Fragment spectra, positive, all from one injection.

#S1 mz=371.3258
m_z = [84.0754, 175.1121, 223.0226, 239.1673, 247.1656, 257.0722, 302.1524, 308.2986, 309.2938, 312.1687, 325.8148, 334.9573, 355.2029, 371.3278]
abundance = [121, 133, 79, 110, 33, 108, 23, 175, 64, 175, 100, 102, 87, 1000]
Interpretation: Best ion formula, uncertain: C21H43N2O3+. This scan alone may not settle the call. Eluted at 323 s.

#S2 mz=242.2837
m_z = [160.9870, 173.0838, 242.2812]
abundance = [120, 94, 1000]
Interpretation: Ion formula C16H36N+; adduct and structure open. This scan alone may not settle the call. Eluted at 362 s.

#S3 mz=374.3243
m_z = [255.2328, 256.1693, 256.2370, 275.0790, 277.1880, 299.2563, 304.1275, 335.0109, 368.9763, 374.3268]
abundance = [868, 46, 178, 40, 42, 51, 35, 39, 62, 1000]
ion = ["C16H31O2+", "", "", "", "", "C18H35O3+ (C3H9NO lost)", "", "", "", "precursor"]
Interpretation: Best ion formula, uncertain: C21H44NO4+. (p = 0.51). Eluted at 338 s.

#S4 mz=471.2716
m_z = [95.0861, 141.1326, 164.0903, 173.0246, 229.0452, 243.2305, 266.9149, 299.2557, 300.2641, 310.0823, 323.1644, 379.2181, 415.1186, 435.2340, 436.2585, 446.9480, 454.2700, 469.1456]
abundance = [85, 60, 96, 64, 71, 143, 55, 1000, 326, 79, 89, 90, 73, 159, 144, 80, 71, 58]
ion = ["C7H11+", "", "", "", "C6H14O7P+", "C15H31O2+", "", "C18H35O3+", "", "", "", "", "", "", "", "", "", ""]
Interpretation: Likely the lipid LPG 15:0 (C21H43O9P, [M+H]+). (p = 0.75). Eluted at 334 s.

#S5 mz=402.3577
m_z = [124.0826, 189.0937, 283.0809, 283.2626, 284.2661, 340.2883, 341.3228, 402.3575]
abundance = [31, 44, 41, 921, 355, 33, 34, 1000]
ion = ["", "", "", "C18H35O2+", "", "", "", "precursor"]
Interpretation: Tentatively 2-hexadecanoyloxyethyl-bis(2-hydroxyethyl)-methylazanium, CCCCCCCCCCCCCCCC(=O)OCC[N+](C)(CCO)CCO or a related isomer (C23H48NO4, [M]+). This scan alone may not settle the call. (p = 0.64). Eluted at 377 s.
Candidates, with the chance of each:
2-hexadecanoyloxyethyl-bis(2-hydroxyethyl)-methylazanium, CCCCCCCCCCCCCCCC(=O)OCC[N+](C)(CCO)CCO as [M]+, p=64%
2-[2-[2-(methylamino)ethoxy]ethoxy]ethyl hexadecanoate, CCCCCCCCCCCCCCCC(=O)OCCOCCOCCNC as [M+H]+, p=3%
none of these, p=33%

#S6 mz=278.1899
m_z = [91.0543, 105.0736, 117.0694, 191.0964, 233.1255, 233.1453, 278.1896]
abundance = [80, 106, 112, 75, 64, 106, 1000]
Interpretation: Ion formula C20H24N+; adduct and structure open. Eluted at 253 s.

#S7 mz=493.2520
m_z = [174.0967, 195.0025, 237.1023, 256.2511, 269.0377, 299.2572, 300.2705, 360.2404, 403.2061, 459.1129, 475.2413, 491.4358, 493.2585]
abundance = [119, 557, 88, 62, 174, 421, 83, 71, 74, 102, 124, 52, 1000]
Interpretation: Ranked ion formulas (unconfirmed): C25H37N2O8+, score 0.38. Neutral losses: H2O to 475.2413. Eluted at 334 s.

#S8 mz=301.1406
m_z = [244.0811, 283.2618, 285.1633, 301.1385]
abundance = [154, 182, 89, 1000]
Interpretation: Best ion formula, uncertain: C16H22NaO4+. This scan alone may not settle the call. Eluted at 377 s.

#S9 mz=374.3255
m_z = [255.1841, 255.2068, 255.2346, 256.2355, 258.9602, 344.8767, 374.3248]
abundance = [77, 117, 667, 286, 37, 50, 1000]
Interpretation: Best ion formula, uncertain: C21H44NO4+. This scan alone may not settle the call. Some main peaks are unassigned, so the spectrum may be mixed. Eluted at 335 s.

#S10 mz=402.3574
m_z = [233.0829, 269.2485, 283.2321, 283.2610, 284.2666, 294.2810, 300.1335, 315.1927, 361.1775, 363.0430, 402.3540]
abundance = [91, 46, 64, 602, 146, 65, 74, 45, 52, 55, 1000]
ion = ["", "C17H33O2+", "", "C18H35O2+", "", "", "", "", "", "", "precursor"]
Interpretation: Tentatively 2-hexadecanoyloxyethyl-bis(2-hydroxyethyl)-methylazanium, CCCCCCCCCCCCCCCC(=O)OCC[N+](C)(CCO)CCO or a related isomer (C23H48NO4, [M]+). This scan alone may not settle the call. (p = 0.64). Eluted at 378 s.
Candidates, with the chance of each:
2-hexadecanoyloxyethyl-bis(2-hydroxyethyl)-methylazanium, CCCCCCCCCCCCCCCC(=O)OCC[N+](C)(CCO)CCO as [M]+, p=64%
2-[2-[2-(methylamino)ethoxy]ethoxy]ethyl hexadecanoate, CCCCCCCCCCCCCCCC(=O)OCCOCCOCCNC as [M+H]+, p=3%
none of these, p=33%

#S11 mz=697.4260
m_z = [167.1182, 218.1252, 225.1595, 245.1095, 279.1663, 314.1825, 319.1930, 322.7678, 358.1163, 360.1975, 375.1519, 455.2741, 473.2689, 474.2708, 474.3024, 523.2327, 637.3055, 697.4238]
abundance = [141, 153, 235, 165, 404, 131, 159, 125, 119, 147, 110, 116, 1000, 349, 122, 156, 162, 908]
ion = ["C9H15N2O+", "C7H16N5O3+", "C12H21N2O2+", "", "", "", "", "", "", "", "", "", "", "", "", "", "", "precursor"]
Interpretation: Likely formula C37H56N6O7 ([M+H]+, ion C37H57N6O7+). Class: Polypeptides. This scan alone may not settle the call. (p = 0.84). Eluted at 257 s.

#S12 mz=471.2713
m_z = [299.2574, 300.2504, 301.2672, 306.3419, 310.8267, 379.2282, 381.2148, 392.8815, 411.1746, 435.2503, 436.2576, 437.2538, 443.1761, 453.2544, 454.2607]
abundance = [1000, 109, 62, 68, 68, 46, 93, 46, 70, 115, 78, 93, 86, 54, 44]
ion = ["C18H35O3+", "", "", "", "", "", "", "", "", "C21H40O7P+ (2 H2O lost)", "", "", "", "C21H42O8P+ (H2O lost)", ""]
Interpretation: Likely the lipid LPG 15:0 (C21H43O9P, [M+H]+). (p = 0.81). Eluted at 337 s.

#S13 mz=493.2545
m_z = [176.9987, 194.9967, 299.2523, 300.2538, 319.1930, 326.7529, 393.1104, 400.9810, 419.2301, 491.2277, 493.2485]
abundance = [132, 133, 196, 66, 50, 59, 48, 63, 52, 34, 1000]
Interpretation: Best ion formula, uncertain: C21H43NaO9P+. This scan alone may not settle the call. Eluted at 335 s.

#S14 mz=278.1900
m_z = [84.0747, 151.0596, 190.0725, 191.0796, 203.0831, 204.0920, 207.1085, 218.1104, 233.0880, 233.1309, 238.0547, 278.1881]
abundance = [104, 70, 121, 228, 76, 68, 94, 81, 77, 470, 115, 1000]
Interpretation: Ion formula C20H24N+; adduct and structure open. Eluted at 252 s.

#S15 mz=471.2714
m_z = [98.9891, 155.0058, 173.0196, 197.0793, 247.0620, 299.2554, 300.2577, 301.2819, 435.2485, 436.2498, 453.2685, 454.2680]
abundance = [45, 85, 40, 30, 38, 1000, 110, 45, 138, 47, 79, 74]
ion = ["", "", "", "", "", "C18H35O3+", "", "", "C21H40O7P+ (2 H2O lost)", "", "", ""]
Interpretation: Likely the lipid LPG 15:0 (C21H43O9P, [M+H]+). (p = 0.87). Eluted at 334 s.

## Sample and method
Sample origin: Staphylococcus aureus
Instrument: maXis
This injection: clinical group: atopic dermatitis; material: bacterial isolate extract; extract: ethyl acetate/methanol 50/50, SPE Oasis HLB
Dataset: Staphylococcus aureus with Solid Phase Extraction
Tags: metabolomics, LC-MS
